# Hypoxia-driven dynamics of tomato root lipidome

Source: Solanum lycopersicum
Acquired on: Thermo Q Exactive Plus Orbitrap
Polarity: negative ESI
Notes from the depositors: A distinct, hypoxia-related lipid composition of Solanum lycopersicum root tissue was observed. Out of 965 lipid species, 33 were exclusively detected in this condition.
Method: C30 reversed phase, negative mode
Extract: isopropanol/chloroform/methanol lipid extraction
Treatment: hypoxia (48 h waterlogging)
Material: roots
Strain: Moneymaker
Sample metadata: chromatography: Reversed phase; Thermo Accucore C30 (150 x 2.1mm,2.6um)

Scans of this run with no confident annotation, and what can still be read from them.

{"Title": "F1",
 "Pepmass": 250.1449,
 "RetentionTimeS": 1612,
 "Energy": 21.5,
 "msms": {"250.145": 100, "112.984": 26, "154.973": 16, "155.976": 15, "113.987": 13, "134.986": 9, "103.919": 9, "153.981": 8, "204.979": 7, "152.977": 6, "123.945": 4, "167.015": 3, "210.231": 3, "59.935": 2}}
Reads as inorganic or metal-containing ion. Confidence 0.80. The spectrum may be mixed.

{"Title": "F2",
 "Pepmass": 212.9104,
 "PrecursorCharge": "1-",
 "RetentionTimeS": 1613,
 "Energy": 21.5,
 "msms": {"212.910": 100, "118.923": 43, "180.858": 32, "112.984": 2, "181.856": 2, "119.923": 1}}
Reads as inorganic or metal-containing ion. Confidence 0.80.

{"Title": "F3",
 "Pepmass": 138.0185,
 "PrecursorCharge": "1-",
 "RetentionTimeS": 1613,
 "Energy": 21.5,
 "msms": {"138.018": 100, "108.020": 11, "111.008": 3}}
Reads as inorganic or metal-containing ion. This scan alone may not settle the call. Confidence 0.78.

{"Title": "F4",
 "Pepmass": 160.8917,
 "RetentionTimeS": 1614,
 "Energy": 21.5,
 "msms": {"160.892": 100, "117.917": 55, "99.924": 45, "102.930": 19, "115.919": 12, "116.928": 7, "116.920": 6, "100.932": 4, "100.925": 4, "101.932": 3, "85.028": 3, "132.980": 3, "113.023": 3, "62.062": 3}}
Reads as inorganic or metal-containing ion. Confidence 0.80. The spectrum may be mixed.

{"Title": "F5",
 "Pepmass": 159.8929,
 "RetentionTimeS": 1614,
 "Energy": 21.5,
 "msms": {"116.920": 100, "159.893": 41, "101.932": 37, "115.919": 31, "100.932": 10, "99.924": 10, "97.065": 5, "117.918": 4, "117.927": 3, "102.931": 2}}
Reads as inorganic or metal-containing ion. Confidence 0.80. The spectrum may be mixed.

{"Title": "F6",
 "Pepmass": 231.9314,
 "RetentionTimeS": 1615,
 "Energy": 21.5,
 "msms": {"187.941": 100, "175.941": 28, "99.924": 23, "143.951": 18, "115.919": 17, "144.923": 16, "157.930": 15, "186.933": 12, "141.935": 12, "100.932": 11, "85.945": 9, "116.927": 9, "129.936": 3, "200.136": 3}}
Reads as inorganic or metal-containing ion. Confidence 0.80.

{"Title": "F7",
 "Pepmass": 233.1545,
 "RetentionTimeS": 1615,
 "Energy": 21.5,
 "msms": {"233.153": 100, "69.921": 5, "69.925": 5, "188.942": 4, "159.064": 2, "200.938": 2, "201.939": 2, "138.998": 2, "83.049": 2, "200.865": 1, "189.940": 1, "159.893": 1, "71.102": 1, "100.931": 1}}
Reads as inorganic or metal-containing ion. This scan alone may not settle the call. Confidence 0.78.

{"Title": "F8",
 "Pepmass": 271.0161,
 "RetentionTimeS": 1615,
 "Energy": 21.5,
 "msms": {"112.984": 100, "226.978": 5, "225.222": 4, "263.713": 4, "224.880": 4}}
Reads as inorganic or metal-containing ion. Confidence 0.80.

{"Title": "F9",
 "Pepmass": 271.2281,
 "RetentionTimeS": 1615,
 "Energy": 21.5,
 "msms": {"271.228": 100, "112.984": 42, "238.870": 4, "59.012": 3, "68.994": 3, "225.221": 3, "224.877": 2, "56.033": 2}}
Tentative composition C16H31O3-. This scan alone may not settle the call. The spectrum may be mixed.

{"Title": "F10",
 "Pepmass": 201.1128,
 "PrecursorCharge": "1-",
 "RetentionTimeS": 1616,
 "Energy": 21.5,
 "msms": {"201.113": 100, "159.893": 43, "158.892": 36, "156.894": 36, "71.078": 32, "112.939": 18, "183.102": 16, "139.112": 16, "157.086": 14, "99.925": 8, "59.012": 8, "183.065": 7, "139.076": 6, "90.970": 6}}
The ion is C10H17O4-. The spectrum may be mixed.

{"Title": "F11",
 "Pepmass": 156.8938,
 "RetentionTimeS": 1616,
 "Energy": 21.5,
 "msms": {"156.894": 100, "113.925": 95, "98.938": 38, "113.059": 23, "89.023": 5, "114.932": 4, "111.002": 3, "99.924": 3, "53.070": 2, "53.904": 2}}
Reads as inorganic or metal-containing ion. Confidence 0.80. The spectrum may be mixed.

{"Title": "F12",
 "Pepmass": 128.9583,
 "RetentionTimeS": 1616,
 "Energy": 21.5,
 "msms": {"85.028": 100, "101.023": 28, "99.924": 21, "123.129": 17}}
Reads as inorganic or metal-containing ion. This scan alone may not settle the call. Confidence 0.78. The spectrum may be mixed.

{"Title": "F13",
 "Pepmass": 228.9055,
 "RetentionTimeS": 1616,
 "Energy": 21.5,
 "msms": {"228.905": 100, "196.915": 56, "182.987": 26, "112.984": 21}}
Reads as inorganic or metal-containing ion. Confidence 0.80. The spectrum may be mixed.

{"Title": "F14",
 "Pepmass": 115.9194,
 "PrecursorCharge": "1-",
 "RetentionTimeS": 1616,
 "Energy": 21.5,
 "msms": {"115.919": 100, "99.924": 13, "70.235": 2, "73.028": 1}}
Reads as inorganic or metal-containing ion. This scan alone may not settle the call. Confidence 0.78.

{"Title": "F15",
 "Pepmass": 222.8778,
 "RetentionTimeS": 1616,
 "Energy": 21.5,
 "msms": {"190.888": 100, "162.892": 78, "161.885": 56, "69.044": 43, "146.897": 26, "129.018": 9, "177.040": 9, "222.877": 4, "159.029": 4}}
Reads as inorganic or metal-containing ion. Confidence 0.80.

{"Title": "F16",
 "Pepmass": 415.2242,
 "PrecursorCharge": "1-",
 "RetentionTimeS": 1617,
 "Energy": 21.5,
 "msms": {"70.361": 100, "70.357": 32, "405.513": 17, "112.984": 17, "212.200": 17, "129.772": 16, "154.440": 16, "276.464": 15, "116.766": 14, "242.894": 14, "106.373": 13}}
Tentative composition C23H31N2O5-. This ion alone may not settle the call. Some main peaks are unassigned, so the spectrum may be mixed.

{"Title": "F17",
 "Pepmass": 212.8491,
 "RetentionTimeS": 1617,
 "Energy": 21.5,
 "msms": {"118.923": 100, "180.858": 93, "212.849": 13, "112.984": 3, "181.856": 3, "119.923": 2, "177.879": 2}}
Reads as inorganic or metal-containing ion. Confidence 0.80. The spectrum may be mixed.

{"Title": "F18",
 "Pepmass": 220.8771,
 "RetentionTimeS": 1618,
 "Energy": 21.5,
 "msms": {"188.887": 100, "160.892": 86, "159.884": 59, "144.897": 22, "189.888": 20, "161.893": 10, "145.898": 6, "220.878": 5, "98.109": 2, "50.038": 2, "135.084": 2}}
Reads as inorganic or metal-containing ion. Confidence 0.80.

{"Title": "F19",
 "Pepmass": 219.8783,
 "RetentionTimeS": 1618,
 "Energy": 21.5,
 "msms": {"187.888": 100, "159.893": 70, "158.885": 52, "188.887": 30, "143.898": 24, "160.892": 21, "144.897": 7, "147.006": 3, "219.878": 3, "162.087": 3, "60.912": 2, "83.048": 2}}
Reads as inorganic or metal-containing ion. Confidence 0.80.

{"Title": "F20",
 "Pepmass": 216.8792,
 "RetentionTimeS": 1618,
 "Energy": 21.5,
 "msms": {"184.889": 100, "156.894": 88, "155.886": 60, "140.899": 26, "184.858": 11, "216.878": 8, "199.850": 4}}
Reads as inorganic or metal-containing ion. Confidence 0.80.

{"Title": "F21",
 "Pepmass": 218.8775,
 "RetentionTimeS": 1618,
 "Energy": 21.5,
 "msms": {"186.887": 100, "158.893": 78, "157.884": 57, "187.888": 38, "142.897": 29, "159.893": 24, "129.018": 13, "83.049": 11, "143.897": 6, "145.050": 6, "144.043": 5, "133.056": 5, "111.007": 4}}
Reads as inorganic or metal-containing ion. Confidence 0.80.

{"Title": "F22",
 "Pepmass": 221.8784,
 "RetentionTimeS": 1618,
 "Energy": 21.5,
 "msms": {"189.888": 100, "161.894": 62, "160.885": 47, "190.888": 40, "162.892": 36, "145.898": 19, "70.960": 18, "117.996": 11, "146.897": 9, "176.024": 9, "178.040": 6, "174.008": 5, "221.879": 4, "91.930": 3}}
Reads as inorganic or metal-containing ion. Confidence 0.80.

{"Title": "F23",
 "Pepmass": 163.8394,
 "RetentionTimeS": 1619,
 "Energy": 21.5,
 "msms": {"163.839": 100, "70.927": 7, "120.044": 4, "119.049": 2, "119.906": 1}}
Reads as inorganic or metal-containing ion. This scan alone may not settle the call. Confidence 0.78.

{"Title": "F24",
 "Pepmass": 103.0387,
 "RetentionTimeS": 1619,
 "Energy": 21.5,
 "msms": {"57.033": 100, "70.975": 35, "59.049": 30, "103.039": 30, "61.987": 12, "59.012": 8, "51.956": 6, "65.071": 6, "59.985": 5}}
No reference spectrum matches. Formula: undetermined. Neutral losses: CO2 to 59.049, CH2O2 to 57.033.

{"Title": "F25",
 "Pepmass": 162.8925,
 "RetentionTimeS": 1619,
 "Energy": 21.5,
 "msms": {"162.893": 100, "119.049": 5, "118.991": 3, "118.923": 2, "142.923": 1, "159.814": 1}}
Reads as inorganic or metal-containing ion. This scan alone may not settle the call. Confidence 0.78.

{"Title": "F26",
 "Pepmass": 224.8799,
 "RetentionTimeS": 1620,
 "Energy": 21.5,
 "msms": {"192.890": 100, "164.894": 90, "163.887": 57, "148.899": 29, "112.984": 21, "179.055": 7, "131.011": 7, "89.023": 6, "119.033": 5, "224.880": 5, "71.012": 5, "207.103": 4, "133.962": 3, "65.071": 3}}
Reads as inorganic or metal-containing ion. Confidence 0.80.

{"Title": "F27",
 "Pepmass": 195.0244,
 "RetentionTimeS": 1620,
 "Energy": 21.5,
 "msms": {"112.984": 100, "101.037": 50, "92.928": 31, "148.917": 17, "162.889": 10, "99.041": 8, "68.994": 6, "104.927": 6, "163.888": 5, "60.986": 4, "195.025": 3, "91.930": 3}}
Reads as inorganic or metal-containing ion. Confidence 0.80. The spectrum may be mixed.

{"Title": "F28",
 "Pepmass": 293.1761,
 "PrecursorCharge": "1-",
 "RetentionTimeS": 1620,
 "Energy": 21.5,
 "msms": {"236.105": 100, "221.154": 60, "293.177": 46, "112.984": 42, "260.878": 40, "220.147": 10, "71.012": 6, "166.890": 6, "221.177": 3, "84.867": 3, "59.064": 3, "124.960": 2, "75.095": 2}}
C17H25O4-; most likely C17H26O4 as [M-H]-. No structure assigned. This scan alone may not settle the call. Confidence 0.92.
Annotated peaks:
- 221.154: C14H21O2- loss of C3H4O2
- 236.105: C13H16O4-•
- 293.177: C17H25O4- (precursor)

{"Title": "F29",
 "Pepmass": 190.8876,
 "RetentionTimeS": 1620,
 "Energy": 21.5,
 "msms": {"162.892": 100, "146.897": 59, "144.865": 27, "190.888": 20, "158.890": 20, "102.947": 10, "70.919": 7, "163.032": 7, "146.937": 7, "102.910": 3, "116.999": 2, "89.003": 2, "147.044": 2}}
Reads as inorganic or metal-containing ion. Confidence 0.80.
